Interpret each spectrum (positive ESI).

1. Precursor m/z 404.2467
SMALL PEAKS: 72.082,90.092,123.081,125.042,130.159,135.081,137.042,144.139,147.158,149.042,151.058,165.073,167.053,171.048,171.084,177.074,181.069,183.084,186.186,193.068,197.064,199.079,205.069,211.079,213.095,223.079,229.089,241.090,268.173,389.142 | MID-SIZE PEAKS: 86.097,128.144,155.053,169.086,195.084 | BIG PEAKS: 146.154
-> Low-mass fragments fit 146.154 C8H20NO+, 128.144 C8H18N+, 86.097 C5H12N+. Candidate ion formulas, none certain: C20H38NO5S+ (score 0.41, explains 92%). Observed at 533 s.

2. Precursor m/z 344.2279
SMALL PEAKS: 87.045,90.064,97.065 [C6H9O+],101.060,109.065,111.044,115.076,121.102,123.081,131.071,134.097,137.096,140.078,153.091,159.092,169.086,177.113 [C8H17O4+],192.066,197.033,198.040,244.156 [C12H22NO4+],258.118,268.046,287.060,301.082,325.118,325.156,326.122,326.160,327.200 | MID-SIZE PEAKS: 326.088 | BIG PEAKS: 89.060 [C4H9O2+],133.086 [C6H13O3+],286.057
-> Tentatively heptaethylene glycol, OCCOCCOCCOCCOCCOCCOCCO (C14H30O8, [M+NH4]+). Likely class: Organooxygen compounds. Estimated probability 0.62. Observed at 548 s.
Possible structures for C14H30O8 [M+NH4]+ (probability): heptaethylene glycol, OCCOCCOCCOCCOCCOCCOCCO (62%) | none of these (38%)

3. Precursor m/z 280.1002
SMALL PEAKS: 55.055,59.050 [C3H7O+],69.071,71.050,97.066 [C6H9O+],99.044,101.060 [C5H9O2+],108.077,113.060 [C6H9O2+],115.076,120.081,123.081 [C8H11O+],123.117 [C9H15+],138.037 [C7H8NS+],146.060 [C9H8NO+],149.024 [C8H5O3+],152.053 [C8H10NS+],153.061,159.092,166.069 [C9H12NS+],194.065,195.073,208.114,208.134 [C12H18NO2+ (loss of C2OS)],211.091,237.082,238.090 [C12H16NO2S+ (loss of C2H2O)],252.106 [C13H18NO2S+ (loss of CO)],253.102,266.081 | MID-SIZE PEAKS: 107.073,121.089,222.059 [C11H12NO2S+ (loss of C3H6O)],223.066,265.077 | BIG PEAKS: 280.101 [precursor]
-> Best ion formula, uncertain: C14H18NO3S+. Estimated probability 0.75. Observed at 551 s.

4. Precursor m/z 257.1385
SMALL PEAKS: 59.050 [C3H7O+],81.071 [C6H9+],88.022,95.086 [C7H11+],97.065 [C6H9O+],107.086 [C8H11+],109.102 [C8H13+],121.102 [C9H13+],133.102 [C10H13+],135.081 [C9H11O+],137.097 [C9H13O+],138.100,165.091 [C10H13O2+ (loss of C3H8O3)],165.128 [C11H17O+ (loss of C2H4O4)],169.122 [C10H17O2+ (loss of C3H4O3)],179.107 [C11H15O2+ (loss of C2H6O3)],181.086 [C10H13O3+ (loss of C3H8O2)],183.102 [C10H15O3+ (loss of C3H6O2)],230.117,242.105 | MID-SIZE PEAKS: 109.065 [C7H9O+],111.045 [C6H7O2+],111.081 [C7H11O+],123.081 [C8H11O+],123.117 [C9H15+],147.117 [C11H15+],151.112 [C10H15O+],175.112 [C12H15O+ (loss of CH6O4)],180.110,203.107 [C13H15O2+ (loss of 3 H2O)],211.133 [C12H19O3+ (loss of CH2O2)],221.118 [C13H17O3+ (loss of 2 H2O)],239.128 [C13H19O4+ (loss of H2O)] | BIG PEAKS: 101.060 [C5H9O2+],113.060 [C6H9O2+],193.123 [C12H17O2+ (loss of CH2O2 + H2O)]
-> C13H21O5+; most likely C13H20O5 as [M+H]+. No structure assigned. A better scan would help confirm this. Estimated probability 0.81. Observed at 607 s.

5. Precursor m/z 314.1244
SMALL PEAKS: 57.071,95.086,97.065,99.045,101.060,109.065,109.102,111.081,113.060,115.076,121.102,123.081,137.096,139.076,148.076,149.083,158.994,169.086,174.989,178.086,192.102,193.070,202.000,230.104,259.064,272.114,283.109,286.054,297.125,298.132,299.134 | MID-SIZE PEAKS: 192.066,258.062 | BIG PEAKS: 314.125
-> Mass differences fit C4H8 to 258.062. Low-mass fragments fit 95.086 C7H11+, 57.071 C4H9+. Candidate ion formulas, none certain: C14H20NO7+ (score 0.33, explains 85%). Observed at 624 s.

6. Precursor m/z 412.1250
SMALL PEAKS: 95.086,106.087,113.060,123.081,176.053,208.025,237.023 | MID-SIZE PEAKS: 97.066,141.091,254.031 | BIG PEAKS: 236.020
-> Candidate ion formulas, none certain: C18H22NO10+ (score 0.45, explains 95%). Observed at 634 s.

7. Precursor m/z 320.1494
SMALL PEAKS: 59.050,81.071 [C6H9+],95.086,97.065 [C6H9O+],99.045,99.081,101.060,107.074,107.086,109.065 [C7H9O+],111.081,113.060 [C6H9O2+],115.076,121.089,122.097 [C8H12N+],123.081,125.060,127.076 [C7H11O2+],134.061 [C8H8NO+],137.060,139.076,149.080,151.063,157.087,167.090,171.011,199.043,276.069,291.092,292.101 | MID-SIZE PEAKS: 166.087 [C9H12NO2+],320.152 [precursor] | BIG PEAKS: 148.076 [C9H10NO+]
-> C17H22NO5+; most likely C17H21NO5 as [M+H]+. No structure assigned. Estimated probability 0.87. Observed at 658 s.

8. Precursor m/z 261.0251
SMALL PEAKS: 57.034,69.034,74.061,75.064,97.065,101.006 [C4H5OS+],109.065,113.060 [C6H9O2+],123.081,123.117,127.076 [C7H11O2+],132.978 [C4H5OS2+],139.021,154.999 [C7H7S2+],156.978 [C6H5OS2+],157.014 [C7H9S2+],167.017,167.071,173.009 [C7H9OS2+ (loss of C3H4O3)],174.988 [C6H7O2S2+ (loss of C4H6O2)],182.993,191.016,197.009 [C9H9OS2+ (loss of CH2O2 + H2O)],202.007,215.987,225.004,232.061,232.098,244.018,261.025 [precursor] | MID-SIZE PEAKS: 99.081 [C6H11O+],158.994 [C6H7OS2+],172.973 [C6H5O2S2+ (loss of C4H8O2)] | BIG PEAKS: 201.004 [C8H9O2S2+ (loss of C2H4O2)],214.984 [C8H7O3S2+ (loss of C2H6O)],243.015 [C10H11O3S2+ (loss of H2O)]
-> C10H13O4S2+; most likely C10H12O4S2 as [M+H]+. No structure assigned. Estimated probability 0.89. Observed at 665 s.

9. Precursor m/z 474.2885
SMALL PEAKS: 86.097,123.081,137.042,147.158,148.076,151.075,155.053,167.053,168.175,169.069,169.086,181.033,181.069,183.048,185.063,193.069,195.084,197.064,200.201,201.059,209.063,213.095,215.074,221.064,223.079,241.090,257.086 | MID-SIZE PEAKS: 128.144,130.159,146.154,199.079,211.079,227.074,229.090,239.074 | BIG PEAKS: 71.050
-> Low-mass fragments fit 146.154 C8H20NO+, 130.159 C8H20N+, 128.144 C8H18N+, 86.097 C5H12N+. Candidate ion formulas, none certain: C24H44NO6S+ (score 0.29, explains 100%). Observed at 680 s.

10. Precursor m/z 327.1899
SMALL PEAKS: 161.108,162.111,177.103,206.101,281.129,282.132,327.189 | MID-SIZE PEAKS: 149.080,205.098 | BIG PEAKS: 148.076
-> C19H24N3O2+; most likely C19H23N3O2 as [M+H]+. No structure assigned. The selected precursor is its M+1 isotope peak. Estimated probability 0.86. Observed at 695 s.

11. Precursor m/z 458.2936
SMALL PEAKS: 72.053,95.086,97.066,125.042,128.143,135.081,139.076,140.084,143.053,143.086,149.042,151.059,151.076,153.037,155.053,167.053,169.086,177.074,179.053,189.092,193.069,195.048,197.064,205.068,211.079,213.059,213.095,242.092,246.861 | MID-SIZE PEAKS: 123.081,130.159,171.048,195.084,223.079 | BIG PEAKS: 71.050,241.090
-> Low-mass fragments fit 130.159 C8H20N+. Candidate ion formulas, none certain: C24H44NO5S+ (score 0.43, explains 97%). Observed at 709 s.

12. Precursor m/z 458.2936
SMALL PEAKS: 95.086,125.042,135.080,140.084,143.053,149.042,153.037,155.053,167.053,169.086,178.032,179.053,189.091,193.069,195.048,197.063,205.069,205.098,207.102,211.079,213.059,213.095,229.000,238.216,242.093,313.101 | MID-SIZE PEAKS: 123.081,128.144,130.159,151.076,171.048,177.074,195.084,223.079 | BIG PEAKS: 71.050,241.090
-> Low-mass fragments fit 130.159 C8H20N+, 128.144 C8H18N+. Candidate ion formulas, none certain: C24H44NO5S+ (score 0.40, explains 100%). Observed at 731 s.

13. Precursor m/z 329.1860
SMALL PEAKS: 123.081,164.131,223.099,232.097,240.163,251.119,256.097,267.150,269.129,270.136,282.112,283.117,283.145,284.154,285.130,286.132,296.128,299.139,300.143,302.158,313.155 [C18H21N2O3+ (loss of CH4)],327.171 | MID-SIZE PEAKS: 301.155 [C17H21N2O3+ (loss of C2H4)],315.166,329.185 [precursor] | BIG PEAKS: 314.163
-> Best ion formula, uncertain: C19H25N2O3+. Estimated probability 0.62. Observed at 736 s.

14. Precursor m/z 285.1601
SMALL PEAKS: 85.066,88.023,134.061 [C8H8NO+],135.064,164.132,188.071,238.086,239.094,240.102,255.113 [C15H15N2O2+ (loss of C2H6)],269.129 [C16H17N2O2+ (loss of CH4)],270.103,283.144 | MID-SIZE PEAKS: 271.140 | BIG PEAKS: 270.137,285.160 [precursor]
-> C17H21N2O2+; most likely C17H20N2O2 as [M+H]+. No structure assigned. Estimated probability 0.75. Observed at 832 s.

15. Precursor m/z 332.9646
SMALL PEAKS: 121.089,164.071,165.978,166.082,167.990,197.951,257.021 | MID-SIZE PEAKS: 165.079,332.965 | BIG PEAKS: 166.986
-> Possibly a dimer of the ion at 166.986. Candidate ion formulas, none certain: C10H6FN2O6S2+ (score 0.64, explains 69%). Top candidate: [M+H]+ of C10H5FN2O6S2. Observed at 843 s.

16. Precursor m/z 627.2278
SMALL PEAKS: 146.060 [C9H8NO+],149.080,159.092 [C10H11N2+],160.076 [C10H10NO+],161.084 [C8H9N4+],163.094,180.048 [C9H10NOS+],192.066,194.027,196.043,279.113,295.145,297.126,311.086,312.143,326.105,327.081,329.096,341.095,344.115,356.142,432.175,458.154,476.172 [C31H26NO2S+] | MID-SIZE PEAKS: 134.060 [C8H8NO+],164.017 [C8H6NOS+],164.071 [C9H10NO2+],178.050 [C9H8NO3+],178.087 [C10H12NO2+],191.064 [C10H11N2S+],311.139,325.101 | BIG PEAKS: 148.076 [C9H10NO+],162.092 [C10H12NO+],178.032 [C9H8NOS+],343.112
-> C34H35N4O6S+; most likely C34H34N4O6S as [M+H]+. No structure assigned. Likely class: Benzene and substituted derivatives. Estimated probability 0.82. Observed at 904 s.

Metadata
Source given for the study: environmental samples
Run details: method: hydroxyl derivatization; material: fracking fluid
Title: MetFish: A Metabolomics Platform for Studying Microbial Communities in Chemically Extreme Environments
